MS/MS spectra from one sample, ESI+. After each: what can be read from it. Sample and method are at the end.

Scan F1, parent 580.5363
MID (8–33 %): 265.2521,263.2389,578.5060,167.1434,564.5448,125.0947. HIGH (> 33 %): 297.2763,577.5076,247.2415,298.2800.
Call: By mass alone: 167.1434 C11H19O+. Retention 13.6 min.

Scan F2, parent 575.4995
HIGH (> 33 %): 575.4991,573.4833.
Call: Ion formula probably C35H68NaO4+. This scan alone may not settle the call. Retention 13.5 min.

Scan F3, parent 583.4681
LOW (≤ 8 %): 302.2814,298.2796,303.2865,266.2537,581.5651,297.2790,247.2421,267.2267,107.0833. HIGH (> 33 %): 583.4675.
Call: Ion formula probably C36H64NaO4+. This scan alone may not settle the call. Retention 13.6 min.

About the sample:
Source: Homo sapiens
MS platform: maXis
Study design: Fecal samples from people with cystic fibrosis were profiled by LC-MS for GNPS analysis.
Clinical group: cystic fibrosis
Material: feces
Title: CF Fecal study
Repository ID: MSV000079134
